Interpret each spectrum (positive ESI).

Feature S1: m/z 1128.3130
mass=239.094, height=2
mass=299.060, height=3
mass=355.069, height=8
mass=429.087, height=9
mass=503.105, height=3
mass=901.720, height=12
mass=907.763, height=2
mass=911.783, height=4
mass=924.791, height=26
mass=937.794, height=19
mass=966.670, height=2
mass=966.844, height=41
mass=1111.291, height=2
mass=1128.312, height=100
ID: Likely siloxane background ion. A better scan would help confirm this. Confidence 0.93. It comes off at 10.1 min.

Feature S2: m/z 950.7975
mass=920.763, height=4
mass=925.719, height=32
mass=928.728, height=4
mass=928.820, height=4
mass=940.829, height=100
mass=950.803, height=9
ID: Tentative composition C61H106NO6+. The selected precursor is its M+2 isotope peak. It comes off at 10.0 min.

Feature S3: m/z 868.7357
mass=523.471, height=8 = C33H63O4+
mass=547.470, height=5 = C35H63O4+
mass=549.486, height=4 = C35H65O4+
mass=571.469, height=3 = C37H63O4+
mass=573.485, height=3 = C37H65O4+
mass=575.500, height=3 = C37H67O4+
mass=595.469, height=4 = C39H63O4+
mass=597.487, height=3 = C39H65O4+
mass=599.501, height=3 = C39H67O4+
mass=601.518, height=3 = C39H69O4+
mass=849.692, height=35
mass=851.708, height=5 = C55H95O6+
mass=856.733, height=19
mass=868.737, height=100 = C55H98NO6+ precursor
ID: The ion is C55H98NO6+. Likely class: Glycerolipids. Confidence 0.99. It comes off at 10.0 min.

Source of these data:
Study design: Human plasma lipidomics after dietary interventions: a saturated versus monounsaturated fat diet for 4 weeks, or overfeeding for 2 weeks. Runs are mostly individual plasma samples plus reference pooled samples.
Run type: pooled QC
Project: Metabolomics Workbench ST000668 - GNPS - Diet manipulation on the lipidome
